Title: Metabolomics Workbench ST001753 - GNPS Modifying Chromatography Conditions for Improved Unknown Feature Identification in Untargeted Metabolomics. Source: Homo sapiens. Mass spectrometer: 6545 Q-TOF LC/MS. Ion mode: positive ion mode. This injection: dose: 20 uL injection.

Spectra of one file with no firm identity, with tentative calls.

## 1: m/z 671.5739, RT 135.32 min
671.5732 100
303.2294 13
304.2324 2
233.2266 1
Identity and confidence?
Tentatively the lipid CE 18:2 (C45H76O2, [M+Na]+). This scan alone may not settle the call.
Annotated peaks: 671.5732 precursor | 303.2294 C18H32NaO2+ | 233.2266 C17H29+

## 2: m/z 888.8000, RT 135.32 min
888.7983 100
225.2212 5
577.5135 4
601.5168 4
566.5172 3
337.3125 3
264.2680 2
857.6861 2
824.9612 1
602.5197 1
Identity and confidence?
Ion formula C56H106NO6+; adduct and structure open.

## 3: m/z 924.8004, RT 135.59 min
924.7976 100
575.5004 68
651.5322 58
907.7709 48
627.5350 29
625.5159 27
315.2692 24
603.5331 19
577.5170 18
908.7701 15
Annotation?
Ion formula C59H106NO6+; adduct and structure open. Likely class: Glycerolipids.
Annotated peaks: 924.7976 precursor | 908.7701 C58H102NO6+ | 907.7709 C59H103O6+ | 651.5322 C43H71O4+ | 627.5350 C41H71O4+ | 603.5331 C39H71O4+ | 577.5170 C37H69O4+

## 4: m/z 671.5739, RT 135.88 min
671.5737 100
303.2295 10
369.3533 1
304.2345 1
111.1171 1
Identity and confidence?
Tentatively the lipid CE 18:2 (C45H76O2, [M+Na]+).
Annotated peaks: 671.5737 precursor | 303.2295 C18H32NaO2+ | 111.1171 C8H15+

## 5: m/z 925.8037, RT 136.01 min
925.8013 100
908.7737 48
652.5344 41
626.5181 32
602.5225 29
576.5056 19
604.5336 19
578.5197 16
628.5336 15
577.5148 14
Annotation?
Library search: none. No formula scored well.

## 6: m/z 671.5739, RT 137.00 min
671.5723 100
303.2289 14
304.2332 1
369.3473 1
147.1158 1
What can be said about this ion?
Tentatively the lipid CE 18:2 (C45H76O2, [M+Na]+).
Annotated peaks: 671.5723 precursor | 303.2289 C18H32NaO2+ | 147.1158 C11H15+

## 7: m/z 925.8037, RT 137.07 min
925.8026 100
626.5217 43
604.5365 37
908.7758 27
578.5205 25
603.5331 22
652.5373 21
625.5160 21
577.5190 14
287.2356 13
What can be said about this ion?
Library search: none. No formula scored well. Precursor loses NH3 to 908.7758.

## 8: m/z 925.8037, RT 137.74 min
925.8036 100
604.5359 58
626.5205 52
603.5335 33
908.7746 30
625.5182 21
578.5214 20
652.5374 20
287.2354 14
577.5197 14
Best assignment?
Ion formula C59H106NO6+; adduct and structure open. The selected precursor is its M+1 isotope peak.

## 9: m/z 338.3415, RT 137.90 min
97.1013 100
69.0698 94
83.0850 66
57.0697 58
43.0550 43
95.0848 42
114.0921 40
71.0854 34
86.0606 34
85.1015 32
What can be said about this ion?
Tentatively the lipid FA 22:1 amide (C22H43NO, [M+H]+).
Annotated peaks: 114.0921 C6H12NO+ | 97.1013 C7H13+ | 95.0848 C7H11+ | 86.0606 C4H8NO+ | 85.1015 C6H13+ | 83.0850 C6H11+ | 71.0854 C5H11+ | 69.0698 C5H9+ | 57.0697 C4H9+ | 43.0550 C3H7+

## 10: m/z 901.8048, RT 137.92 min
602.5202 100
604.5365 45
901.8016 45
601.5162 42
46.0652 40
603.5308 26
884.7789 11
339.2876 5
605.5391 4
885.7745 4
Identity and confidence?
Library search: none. No formula scored well. Precursor loses NH3 to 884.7789. Small ions: 46.0652 C2H8N+.

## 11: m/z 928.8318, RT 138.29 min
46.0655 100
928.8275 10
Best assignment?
Ion formula probably C59H110NO6+. Likely class: Glycerolipids.

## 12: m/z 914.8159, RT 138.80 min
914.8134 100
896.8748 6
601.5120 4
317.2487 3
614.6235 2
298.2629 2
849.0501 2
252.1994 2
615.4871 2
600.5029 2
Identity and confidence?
Ion formula probably C58H108NO6+.

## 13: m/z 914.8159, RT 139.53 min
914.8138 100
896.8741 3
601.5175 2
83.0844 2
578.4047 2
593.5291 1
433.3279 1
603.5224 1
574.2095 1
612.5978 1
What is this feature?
Ion formula probably C58H108NO6+.

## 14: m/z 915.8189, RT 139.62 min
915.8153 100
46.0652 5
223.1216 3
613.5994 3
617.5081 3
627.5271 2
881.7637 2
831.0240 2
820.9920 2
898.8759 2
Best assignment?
Ion formula C58H108NO6+; adduct and structure open. The selected precursor is its M+1 isotope peak.

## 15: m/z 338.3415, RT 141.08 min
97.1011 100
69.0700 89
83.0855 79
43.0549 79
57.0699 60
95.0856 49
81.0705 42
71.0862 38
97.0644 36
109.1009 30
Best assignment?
Tentatively the lipid FA 22:1 amide (C22H43NO, [M+H]+).
Annotated peaks: 109.1009 C8H13+ | 97.1011 C7H13+ | 97.0644 C6H9O+ | 95.0856 C7H11+ | 83.0855 C6H11+ | 81.0705 C6H9+ | 71.0862 C5H11+ | 69.0700 C5H9+ | 57.0699 C4H9+ | 43.0549 C3H7+

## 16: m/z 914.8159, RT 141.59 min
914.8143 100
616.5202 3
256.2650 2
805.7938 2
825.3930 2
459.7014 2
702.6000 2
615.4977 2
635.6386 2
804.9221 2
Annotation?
Ion formula probably C58H108NO6+.

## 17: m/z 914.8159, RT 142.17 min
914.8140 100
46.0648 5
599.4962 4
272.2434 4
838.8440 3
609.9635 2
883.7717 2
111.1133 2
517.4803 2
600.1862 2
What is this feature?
Ion formula probably C58H108NO6+.

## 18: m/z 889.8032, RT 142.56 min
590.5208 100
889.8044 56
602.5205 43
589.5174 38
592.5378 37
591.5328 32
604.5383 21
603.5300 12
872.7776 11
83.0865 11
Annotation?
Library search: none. No formula scored well. Precursor loses NH3 to 872.7776.

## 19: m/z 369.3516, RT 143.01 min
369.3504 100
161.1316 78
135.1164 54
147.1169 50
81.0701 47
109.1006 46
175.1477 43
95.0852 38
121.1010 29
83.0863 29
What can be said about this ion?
Tentatively 5-beta-cholestan-3-beta,6-beta-diol, CC(C)CCCC(C)C1CCC2C3CC(O)C4CC(O)CCC4(C)C3CCC12C or a related isomer (C27H48O2, [M+H-2H2O]+). Likely class: Steroids and steroid derivatives.
Annotated peaks: 369.3504 precursor | 175.1477 C13H19+ | 161.1316 C12H17+ | 147.1169 C11H15+ | 135.1164 C10H15+ | 121.1010 C9H13+ | 109.1006 C8H13+ | 95.0852 C7H11+ | 83.0863 C6H11+ | 81.0701 C6H9+
Chance of each structure: 30% Cholesterol, CC(C)CCCC(C)C1CCC2C3CC=C4CC(O)CCC4(C)C3CCC12C as [M+H-H2O]+ | 5% 5-beta-cholestan-3-beta,6-beta-diol, CC(C)CCCC(C)C1CCC2C3CC(O)C4CC(O)CCC4(C)C3CCC12C as [M+H-2H2O]+ | 65% other

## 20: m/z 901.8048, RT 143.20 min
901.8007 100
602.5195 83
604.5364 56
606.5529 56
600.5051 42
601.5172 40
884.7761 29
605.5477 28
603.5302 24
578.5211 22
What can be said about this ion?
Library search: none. No formula scored well. Precursor loses NH3 to 884.7761.

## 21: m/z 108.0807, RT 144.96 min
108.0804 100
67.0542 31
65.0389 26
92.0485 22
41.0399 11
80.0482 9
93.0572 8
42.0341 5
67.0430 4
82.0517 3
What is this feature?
Ion formula probably C7H10N+. The call may need more than this one scan.
Annotated peaks: 108.0804 precursor | 93.0572 C6H7N+• | 92.0485 C6H6N+ | 67.0542 C5H7+ | 65.0389 C5H5+ | 42.0341 C2H4N+

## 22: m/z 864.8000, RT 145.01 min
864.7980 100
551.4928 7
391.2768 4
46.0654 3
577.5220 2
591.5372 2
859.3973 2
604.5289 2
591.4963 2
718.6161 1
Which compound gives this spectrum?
Ion formula C54H106NO6+; adduct and structure open.

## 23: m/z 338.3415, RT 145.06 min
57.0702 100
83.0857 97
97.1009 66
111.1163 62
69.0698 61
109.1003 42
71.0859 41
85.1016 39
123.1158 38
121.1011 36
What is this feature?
Tentatively the lipid FA 22:1 amide (C22H43NO, [M+H]+).
Annotated peaks: 123.1158 C9H15+ | 121.1011 C9H13+ | 111.1163 C8H15+ | 109.1003 C8H13+ | 97.1009 C7H13+ | 85.1016 C6H13+ | 83.0857 C6H11+ | 71.0859 C5H11+ | 69.0698 C5H9+ | 57.0702 C4H9+

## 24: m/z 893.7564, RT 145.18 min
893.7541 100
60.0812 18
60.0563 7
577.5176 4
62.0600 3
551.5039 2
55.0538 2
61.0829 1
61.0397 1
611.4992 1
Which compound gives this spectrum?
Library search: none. No formula scored well. Small ions: 62.0600 C2H8NO+, 60.0812 C3H10N+, 55.0538 C4H7+.

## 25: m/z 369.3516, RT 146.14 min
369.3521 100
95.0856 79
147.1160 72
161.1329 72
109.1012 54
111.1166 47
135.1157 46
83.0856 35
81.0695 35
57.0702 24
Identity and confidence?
Tentatively 5-beta-cholestan-3-beta,6-beta-diol, CC(C)CCCC(C)C1CCC2C3CC(O)C4CC(O)CCC4(C)C3CCC12C or a related isomer (C27H48O2, [M+H-2H2O]+). Likely class: Steroids and steroid derivatives.
Annotated peaks: 369.3521 precursor | 161.1329 C12H17+ | 147.1160 C11H15+ | 135.1157 C10H15+ | 111.1166 C8H15+ | 109.1012 C8H13+ | 95.0856 C7H11+ | 83.0856 C6H11+ | 81.0695 C6H9+ | 57.0702 C4H9+
Chance of each structure: 30% Cholesterol, CC(C)CCCC(C)C1CCC2C3CC=C4CC(O)CCC4(C)C3CCC12C as [M+H-H2O]+ | 5% 5-beta-cholestan-3-beta,6-beta-diol, CC(C)CCCC(C)C1CCC2C3CC(O)C4CC(O)CCC4(C)C3CCC12C as [M+H-2H2O]+ | 65% other

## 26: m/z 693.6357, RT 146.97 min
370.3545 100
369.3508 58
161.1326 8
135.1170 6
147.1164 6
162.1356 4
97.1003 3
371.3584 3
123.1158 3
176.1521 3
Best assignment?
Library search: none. No formula scored well. Small ions: 161.1326 C12H17+, 147.1164 C11H15+, 135.1170 C10H15+.

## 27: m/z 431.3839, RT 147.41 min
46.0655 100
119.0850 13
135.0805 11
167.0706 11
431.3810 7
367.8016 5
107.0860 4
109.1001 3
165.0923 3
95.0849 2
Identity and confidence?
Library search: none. Candidate ion formulas, none certain: C24H51N2O4+ 0.57. If C24H51N2O4+: main product ions: 167.0706 C9H11O3+, 135.0805 C9H11O+, 119.0850 C9H11+, 46.0655 C2H8N+.

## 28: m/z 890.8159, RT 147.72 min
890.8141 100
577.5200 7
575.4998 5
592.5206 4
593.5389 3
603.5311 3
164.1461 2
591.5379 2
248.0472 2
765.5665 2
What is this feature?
Ion formula C56H108NO6+; adduct and structure open.

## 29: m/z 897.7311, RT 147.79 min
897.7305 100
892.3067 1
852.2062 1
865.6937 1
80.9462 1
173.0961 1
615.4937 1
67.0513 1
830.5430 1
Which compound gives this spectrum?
Ion formula C55H102KO6+; adduct and structure open. This ion alone may not settle the call.

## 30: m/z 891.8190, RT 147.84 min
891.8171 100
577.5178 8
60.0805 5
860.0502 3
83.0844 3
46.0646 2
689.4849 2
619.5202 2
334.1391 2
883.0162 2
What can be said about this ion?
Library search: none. No formula scored well. Small ions: 60.0805 C3H10N+, 46.0646 C2H8N+.

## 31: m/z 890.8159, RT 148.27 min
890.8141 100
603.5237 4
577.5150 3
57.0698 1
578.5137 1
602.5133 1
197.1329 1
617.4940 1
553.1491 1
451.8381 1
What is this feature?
Ion formula C56H108NO6+; adduct and structure open.

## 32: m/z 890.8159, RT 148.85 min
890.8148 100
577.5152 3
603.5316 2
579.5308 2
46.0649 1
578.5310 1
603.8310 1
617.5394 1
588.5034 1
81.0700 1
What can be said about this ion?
Ion formula C56H108NO6+; adduct and structure open.

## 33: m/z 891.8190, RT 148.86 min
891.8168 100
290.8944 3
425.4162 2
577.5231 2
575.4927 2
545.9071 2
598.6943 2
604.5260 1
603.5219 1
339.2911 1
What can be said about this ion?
Ion formula C56H108NO6+; adduct and structure open. The selected precursor is its M+1 isotope peak.

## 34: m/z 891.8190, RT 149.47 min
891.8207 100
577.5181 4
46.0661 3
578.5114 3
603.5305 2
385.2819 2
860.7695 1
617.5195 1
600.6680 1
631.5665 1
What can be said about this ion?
Ion formula probably C56H108NO6+. The selected precursor is its M+1 isotope peak.
